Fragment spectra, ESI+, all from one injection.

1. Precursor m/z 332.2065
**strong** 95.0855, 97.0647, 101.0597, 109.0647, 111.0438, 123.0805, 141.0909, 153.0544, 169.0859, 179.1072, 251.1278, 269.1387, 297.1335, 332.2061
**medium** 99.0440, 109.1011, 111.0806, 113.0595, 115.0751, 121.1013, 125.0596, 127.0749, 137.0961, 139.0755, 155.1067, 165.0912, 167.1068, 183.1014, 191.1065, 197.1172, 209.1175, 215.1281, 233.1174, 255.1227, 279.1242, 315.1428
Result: Best ion formula, uncertain: C16H30NO6+. Confidence 0.51. tR 174 s.
Annotated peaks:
  332.2061: precursor
  269.1387: C14H21O5+
  255.1227: C13H19O5+
  251.1278: C14H19O4+
  233.1174: C14H17O3+
  215.1281: C11H19O4+
  197.1172: C11H17O3+
  183.1014: C10H15O3+
  179.1072: C11H15O2+
  167.1068: C10H15O2+
  165.0912: C10H13O2+
  155.1067: C9H15O2+
  153.0544: C8H9O3+
  115.0751: C6H11O2+
  113.0595: C6H9O2+
  111.0806: C7H11O+
  111.0438: C6H7O2+
  109.1011: C8H13+
  109.0647: C7H9O+
  101.0597: C5H9O2+
  99.0440: C5H7O2+
  97.0647: C6H9O+
  95.0855: C7H11+

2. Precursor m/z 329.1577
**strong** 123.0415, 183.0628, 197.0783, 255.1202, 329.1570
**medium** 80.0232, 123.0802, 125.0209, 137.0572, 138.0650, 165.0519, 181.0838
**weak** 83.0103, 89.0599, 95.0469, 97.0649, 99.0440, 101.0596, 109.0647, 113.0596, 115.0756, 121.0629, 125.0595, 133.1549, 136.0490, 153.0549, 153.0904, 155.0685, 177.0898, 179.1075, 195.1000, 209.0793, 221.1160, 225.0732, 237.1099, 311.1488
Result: Likely formula C14H26O7 ([M+Na]+, ion C14H26NaO7+). Confidence 0.81. tR 176 s.
Annotated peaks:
  329.1570: precursor
  255.1202: C11H20NaO5+
  237.1099: C11H18NaO4+
  225.0732: C9H14NaO5+
  209.0793: C9H14NaO4+
  197.0783: C8H14NaO4+
  195.1000: C9H16NaO3+
  183.0628: C7H12NaO4+
  181.0838: C8H14NaO3+
  179.1075: C11H15O2+
  165.0519: C7H10NaO3+
  155.0685: C6H12NaO3+
  153.0549: C8H9O3+
  137.0572: C6H10NaO2+
  125.0209: C4H6NaO3+
  123.0415: C5H8NaO2+
  121.0629: C6H10NaO+
  115.0756: C6H11O2+
  113.0596: C6H9O2+
  109.0647: C7H9O+
  101.0596: C5H9O2+
  99.0440: C5H7O2+
  97.0649: C6H9O+
  95.0469: C4H8NaO+
  89.0599: C4H9O2+
  83.0103: C2H4NaO2+

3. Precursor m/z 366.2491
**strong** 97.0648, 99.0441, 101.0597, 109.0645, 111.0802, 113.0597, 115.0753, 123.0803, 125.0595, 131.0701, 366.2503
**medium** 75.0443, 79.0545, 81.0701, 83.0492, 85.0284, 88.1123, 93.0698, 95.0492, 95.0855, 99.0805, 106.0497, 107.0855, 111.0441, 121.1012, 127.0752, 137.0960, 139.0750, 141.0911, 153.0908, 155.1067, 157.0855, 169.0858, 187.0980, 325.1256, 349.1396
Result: Likely formula C17H32O7 ([M+NH4]+, ion C17H36NO7+). Confidence 0.87. tR 177 s.
Annotated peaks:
  366.2503: precursor
  157.0855: C8H13O3+
  155.1067: C9H15O2+
  115.0753: C6H11O2+
  113.0597: C6H9O2+
  111.0802: C7H11O+
  111.0441: C6H7O2+
  109.0645: C7H9O+
  107.0855: C8H11+
  101.0597: C5H9O2+
  99.0805: C6H11O+
  99.0441: C5H7O2+
  97.0648: C6H9O+
  95.0855: C7H11+
  95.0492: C6H7O+
  93.0698: C7H9+
  85.0284: C4H5O2+
  83.0492: C5H7O+
  81.0701: C6H9+
  79.0545: C6H7+
  75.0443: C3H7O2+

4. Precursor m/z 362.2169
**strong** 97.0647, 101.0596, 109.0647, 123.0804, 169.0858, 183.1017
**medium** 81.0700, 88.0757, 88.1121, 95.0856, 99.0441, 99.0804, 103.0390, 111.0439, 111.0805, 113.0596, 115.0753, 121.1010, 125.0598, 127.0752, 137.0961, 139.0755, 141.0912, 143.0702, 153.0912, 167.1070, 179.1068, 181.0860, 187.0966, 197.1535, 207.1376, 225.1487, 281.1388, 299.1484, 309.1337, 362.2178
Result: Likely formula C17H28O7 ([M+NH4]+, ion C17H32NO7+). Confidence 0.77. tR 178 s.
Annotated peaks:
  362.2178: precursor
  299.1484: C15H23O6+
  281.1388: C15H21O5+
  225.1487: C13H21O3+
  197.1535: C12H21O2+
  187.0966: C9H15O4+
  183.1017: C10H15O3+
  181.0860: C10H13O3+
  179.1068: C11H15O2+
  167.1070: C10H15O2+
  143.0702: C7H11O3+
  115.0753: C6H11O2+
  113.0596: C6H9O2+
  111.0805: C7H11O+
  111.0439: C6H7O2+
  109.0647: C7H9O+
  103.0390: C4H7O3+
  101.0596: C5H9O2+
  99.0804: C6H11O+
  99.0441: C5H7O2+
  97.0647: C6H9O+
  95.0856: C7H11+
  81.0700: C6H9+

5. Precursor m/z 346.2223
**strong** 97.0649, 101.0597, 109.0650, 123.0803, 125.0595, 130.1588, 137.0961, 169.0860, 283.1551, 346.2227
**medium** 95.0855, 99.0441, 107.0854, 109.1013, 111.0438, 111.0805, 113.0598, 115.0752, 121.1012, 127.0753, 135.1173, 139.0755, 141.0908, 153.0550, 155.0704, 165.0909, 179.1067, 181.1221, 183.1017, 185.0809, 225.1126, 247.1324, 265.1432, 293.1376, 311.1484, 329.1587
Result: Best ion formula, uncertain: C17H32NO6+. The call may need more than this one scan. Confidence 0.66. tR 178 s.
Annotated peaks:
  346.2227: precursor
  283.1551: C15H23O5+
  265.1432: C15H21O4+
  247.1324: C15H19O3+
  185.0809: C9H13O4+
  183.1017: C10H15O3+
  181.1221: C11H17O2+
  179.1067: C11H15O2+
  165.0909: C10H13O2+
  155.0704: C8H11O3+
  153.0550: C8H9O3+
  135.1173: C10H15+
  115.0752: C6H11O2+
  113.0598: C6H9O2+
  111.0805: C7H11O+
  111.0438: C6H7O2+
  109.1013: C8H13+
  109.0650: C7H9O+
  107.0854: C8H11+
  101.0597: C5H9O2+
  99.0441: C5H7O2+
  97.0649: C6H9O+
  95.0855: C7H11+

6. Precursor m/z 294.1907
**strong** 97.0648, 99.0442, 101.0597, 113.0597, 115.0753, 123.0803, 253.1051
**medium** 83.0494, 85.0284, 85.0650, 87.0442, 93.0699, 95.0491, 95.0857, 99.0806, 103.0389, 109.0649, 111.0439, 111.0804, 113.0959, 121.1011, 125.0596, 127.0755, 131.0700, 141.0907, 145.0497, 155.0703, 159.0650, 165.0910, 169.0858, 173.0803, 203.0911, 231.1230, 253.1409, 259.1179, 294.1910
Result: Formula candidates: C13H28NO6+ 0.70. The first would be C13H24O6 as [M+NH4]+. Assuming C13H28NO6+: fragment formulas: 231.1230 C11H19O5+, 165.0910 C10H13O2+, 159.0650 C7H11O4+, 155.0703 C8H11O3+, 145.0497 C6H9O4+, 115.0753 C6H11O2+, 113.0959 C7H13O+, 113.0597 C6H9O2+, 111.0804 C7H11O+, 111.0439 C6H7O2+, 109.0649 C7H9O+, 103.0389 C4H7O3+, 101.0597 C5H9O2+, 99.0806 C6H11O+, 99.0442 C5H7O2+, 97.0648 C6H9O+, 95.0857 C7H11+, 95.0491 C6H7O+, 93.0699 C7H9+, 87.0442 C4H7O2+, 85.0650 C5H9O+, 85.0284 C4H5O2+, 83.0494 C5H7O+. tR 183 s.

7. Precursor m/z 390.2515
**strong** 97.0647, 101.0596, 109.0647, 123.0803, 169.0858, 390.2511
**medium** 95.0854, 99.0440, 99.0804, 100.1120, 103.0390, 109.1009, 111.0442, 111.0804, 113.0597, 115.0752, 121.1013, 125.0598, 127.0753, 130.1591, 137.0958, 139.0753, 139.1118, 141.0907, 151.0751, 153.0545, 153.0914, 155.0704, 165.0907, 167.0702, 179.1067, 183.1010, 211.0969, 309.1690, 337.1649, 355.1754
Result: Small ions: 155.0704 C8H11O3+, 153.0545 C8H9O3+, 139.1118 C9H15O+, 130.1591 C8H20N+, 115.0752 C6H11O2+, 113.0597 C6H9O2+, 111.0804 C7H11O+, 111.0442 C6H7O2+, 109.1009 C8H13+, 109.0647 C7H9O+, 103.0390 C4H7O3+, 101.0596 C5H9O2+, 100.1120 C6H14N+, 99.0804 C6H11O+, 99.0440 C5H7O2+, 97.0647 C6H9O+, 95.0854 C7H11+. tR 184 s.

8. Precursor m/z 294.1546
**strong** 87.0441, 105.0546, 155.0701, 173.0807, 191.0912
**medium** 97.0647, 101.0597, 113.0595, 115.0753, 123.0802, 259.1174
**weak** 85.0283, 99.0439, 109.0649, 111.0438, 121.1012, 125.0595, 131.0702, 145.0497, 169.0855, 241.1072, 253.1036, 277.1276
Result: [M+NH4]+ of C12H20O7; a weak lead is 3R-[3R-(3R-Hydroxybutyryloxy)-butyryloxy)buteric acid, CC(O)CC(=O)OC(C)CC(=O)OC(C)CC(=O)O or something close to it. Likely class: Carboxylic acids and derivatives. Confidence 0.52. tR 185 s.
Annotated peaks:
  277.1276: C12H21O7+
  259.1174: C12H19O6+
  191.0912: C8H15O5+
  173.0807: C8H13O4+
  155.0701: C8H11O3+
  115.0753: C6H11O2+
  113.0595: C6H9O2+
  105.0546: C4H9O3+
  101.0597: C5H9O2+
  97.0647: C6H9O+
  87.0441: C4H7O2+
Possible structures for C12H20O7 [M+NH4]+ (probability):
  3R-[3R-(3R-Hydroxybutyryloxy)-butyryloxy)buteric acid, CC(O)CC(=O)OC(C)CC(=O)OC(C)CC(=O)O (40%)
  none of these (60%)

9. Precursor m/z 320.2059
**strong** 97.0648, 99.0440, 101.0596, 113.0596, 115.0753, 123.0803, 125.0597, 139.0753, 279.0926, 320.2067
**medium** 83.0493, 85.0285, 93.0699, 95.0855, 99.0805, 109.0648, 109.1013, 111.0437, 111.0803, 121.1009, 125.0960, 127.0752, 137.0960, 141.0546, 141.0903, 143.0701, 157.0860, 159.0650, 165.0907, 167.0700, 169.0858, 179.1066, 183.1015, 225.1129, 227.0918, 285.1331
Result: Likely formula C15H26O6 ([M+NH4]+, ion C15H30NO6+). Confidence 0.77. tR 186 s.
Annotated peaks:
  320.2067: precursor
  225.1129: C12H17O4+
  167.0700: C9H11O3+
  165.0907: C10H13O2+
  159.0650: C7H11O4+
  157.0860: C8H13O3+
  143.0701: C7H11O3+
  141.0546: C7H9O3+
  115.0753: C6H11O2+
  113.0596: C6H9O2+
  111.0803: C7H11O+
  111.0437: C6H7O2+
  109.1013: C8H13+
  109.0648: C7H9O+
  101.0596: C5H9O2+
  99.0805: C6H11O+
  99.0440: C5H7O2+
  97.0648: C6H9O+
  95.0855: C7H11+
  93.0699: C7H9+
  85.0285: C4H5O2+
  83.0493: C5H7O+

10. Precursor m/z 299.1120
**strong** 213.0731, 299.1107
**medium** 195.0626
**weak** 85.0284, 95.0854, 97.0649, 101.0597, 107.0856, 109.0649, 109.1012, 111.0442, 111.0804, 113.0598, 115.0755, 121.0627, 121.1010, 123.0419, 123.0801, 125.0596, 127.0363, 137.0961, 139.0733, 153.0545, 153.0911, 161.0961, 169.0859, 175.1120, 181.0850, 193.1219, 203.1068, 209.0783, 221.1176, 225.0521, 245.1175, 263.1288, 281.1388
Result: Small ions: 113.0598 C6H9O2+, 111.0804 C7H11O+, 111.0442 C6H7O2+, 109.0649 C7H9O+, 107.0856 C8H11+, 101.0597 C5H9O2+, 97.0649 C6H9O+. tR 186 s.

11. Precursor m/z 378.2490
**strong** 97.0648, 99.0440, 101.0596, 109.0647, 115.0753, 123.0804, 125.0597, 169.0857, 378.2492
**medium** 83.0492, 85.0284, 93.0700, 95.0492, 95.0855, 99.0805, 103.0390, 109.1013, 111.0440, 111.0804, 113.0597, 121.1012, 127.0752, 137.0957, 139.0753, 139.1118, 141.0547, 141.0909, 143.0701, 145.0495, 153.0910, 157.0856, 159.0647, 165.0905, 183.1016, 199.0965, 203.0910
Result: Formula candidates: C18H36NO7+ 0.87. Assuming C18H36NO7+: fragments: 203.0910 C9H15O5+, 199.0965 C10H15O4+, 183.1016 C10H15O3+, 165.0905 C10H13O2+, 159.0647 C7H11O4+, 157.0856 C8H13O3+, 145.0495 C6H9O4+, 143.0701 C7H11O3+, 141.0547 C7H9O3+, 139.1118 C9H15O+, 115.0753 C6H11O2+, 113.0597 C6H9O2+, 111.0804 C7H11O+, 111.0440 C6H7O2+, 109.1013 C8H13+, 109.0647 C7H9O+, 103.0390 C4H7O3+, 101.0596 C5H9O2+, 99.0805 C6H11O+, 99.0440 C5H7O2+, 97.0648 C6H9O+, 95.0855 C7H11+, 95.0492 C6H7O+, 93.0700 C7H9+, 85.0284 C4H5O2+, 83.0492 C5H7O+. tR 189 s.

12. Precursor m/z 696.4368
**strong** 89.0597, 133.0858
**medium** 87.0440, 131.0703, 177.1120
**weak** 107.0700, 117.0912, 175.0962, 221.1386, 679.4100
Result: [M+NH4]+ of C30H62O16, probably HO-PEG15-OH, OCCOCCOCCOCCOCCOCCOCCOCCOCCOCCOCCOCCOCCOCCOCCO. Likely class: Organooxygen compounds. Confidence 0.89. tR 195 s.
Annotated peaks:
  679.4100: C30H63O16+
  177.1120: C8H17O4+
  133.0858: C6H13O3+
  89.0597: C4H9O2+
  87.0440: C4H7O2+
Possible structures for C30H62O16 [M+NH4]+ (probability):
  HO-PEG15-OH, OCCOCCOCCOCCOCCOCCOCCOCCOCCOCCOCCOCCOCCOCCOCCO (89%)
  none of these (11%)

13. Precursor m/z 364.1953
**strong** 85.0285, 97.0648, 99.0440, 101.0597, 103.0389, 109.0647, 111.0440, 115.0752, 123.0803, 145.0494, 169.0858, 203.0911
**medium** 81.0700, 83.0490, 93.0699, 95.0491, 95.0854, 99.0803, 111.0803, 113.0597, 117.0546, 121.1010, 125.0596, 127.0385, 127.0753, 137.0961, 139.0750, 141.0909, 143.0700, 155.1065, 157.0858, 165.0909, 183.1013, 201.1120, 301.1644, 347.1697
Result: Small ions: 157.0858 C8H13O3+, 155.1065 C9H15O2+, 145.0494 C6H9O4+, 143.0700 C7H11O3+, 117.0546 C5H9O3+, 115.0752 C6H11O2+, 113.0597 C6H9O2+, 111.0803 C7H11O+, 111.0440 C6H7O2+, 109.0647 C7H9O+, 103.0389 C4H7O3+, 101.0597 C5H9O2+, 99.0803 C6H11O+, 99.0440 C5H7O2+, 97.0648 C6H9O+, 95.0854 C7H11+, 95.0491 C6H7O+, 93.0699 C7H9+, 85.0285 C4H5O2+, 83.0490 C5H7O+, 81.0700 C6H9+. tR 195 s.

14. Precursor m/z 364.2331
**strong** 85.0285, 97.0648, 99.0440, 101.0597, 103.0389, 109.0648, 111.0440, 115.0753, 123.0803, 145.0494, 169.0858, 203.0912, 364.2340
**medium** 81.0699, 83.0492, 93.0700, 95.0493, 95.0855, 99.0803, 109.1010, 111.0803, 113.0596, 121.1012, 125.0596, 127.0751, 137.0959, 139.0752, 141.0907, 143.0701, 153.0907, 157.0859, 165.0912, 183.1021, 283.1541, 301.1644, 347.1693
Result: Likely formula C17H30O7 ([M+NH4]+, ion C17H34NO7+). Confidence 0.88. tR 196 s.
Annotated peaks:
  364.2340: precursor
  301.1644: C15H25O6+
  283.1541: C15H23O5+
  203.0912: C9H15O5+
  183.1021: C10H15O3+
  165.0912: C10H13O2+
  157.0859: C8H13O3+
  145.0494: C6H9O4+
  143.0701: C7H11O3+
  115.0753: C6H11O2+
  113.0596: C6H9O2+
  111.0803: C7H11O+
  111.0440: C6H7O2+
  109.1010: C8H13+
  109.0648: C7H9O+
  103.0389: C4H7O3+
  101.0597: C5H9O2+
  99.0803: C6H11O+
  99.0440: C5H7O2+
  97.0648: C6H9O+
  95.0855: C7H11+
  95.0493: C6H7O+
  93.0700: C7H9+
  85.0285: C4H5O2+
  83.0492: C5H7O+
  81.0699: C6H9+

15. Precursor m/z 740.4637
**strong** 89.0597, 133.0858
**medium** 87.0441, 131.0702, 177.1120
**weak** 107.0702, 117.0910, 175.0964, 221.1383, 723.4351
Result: [M+NH4]+ of C32H66O17, probably HO-PEG16-OH, OCCOCCOCCOCCOCCOCCOCCOCCOCCOCCOCCOCCOCCOCCOCCOCCO. Likely class: Organooxygen compounds. Confidence 0.84. tR 198 s.
Annotated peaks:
  177.1120: C8H17O4+
  133.0858: C6H13O3+
  89.0597: C4H9O2+
  87.0441: C4H7O2+
Possible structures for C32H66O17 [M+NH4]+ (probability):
  HO-PEG16-OH, OCCOCCOCCOCCOCCOCCOCCOCCOCCOCCOCCOCCOCCOCCOCCOCCO (84%)
  none of these (16%)

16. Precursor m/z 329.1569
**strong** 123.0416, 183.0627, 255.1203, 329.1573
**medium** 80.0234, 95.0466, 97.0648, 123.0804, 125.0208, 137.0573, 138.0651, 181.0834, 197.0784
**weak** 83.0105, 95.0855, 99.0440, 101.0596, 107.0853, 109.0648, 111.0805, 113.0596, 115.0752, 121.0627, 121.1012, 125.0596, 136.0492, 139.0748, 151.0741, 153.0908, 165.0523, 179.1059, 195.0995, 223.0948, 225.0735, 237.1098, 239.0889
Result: Likely formula C14H26O7 ([M+Na]+, ion C14H26NaO7+). Confidence 0.81. tR 202 s.
Annotated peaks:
  329.1573: precursor
  255.1203: C11H20NaO5+
  239.0889: C10H16NaO5+
  237.1098: C11H18NaO4+
  223.0948: C10H16NaO4+
  197.0784: C8H14NaO4+
  183.0627: C7H12NaO4+
  181.0834: C8H14NaO3+
  165.0523: C7H10NaO3+
  137.0573: C6H10NaO2+
  125.0208: C4H6NaO3+
  123.0416: C5H8NaO2+
  121.0627: C6H10NaO+
  113.0596: C6H9O2+
  111.0805: C7H11O+
  101.0596: C5H9O2+
  99.0440: C5H7O2+
  97.0648: C6H9O+
  95.0466: C4H8NaO+
  83.0105: C2H4NaO2+

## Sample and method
Acquired on: Q Exactive
Run type: blank
Method: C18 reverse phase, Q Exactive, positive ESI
Data set: Lab ETNP 2017 and 2018
Tags: DOM, marine metabolomes
Accession: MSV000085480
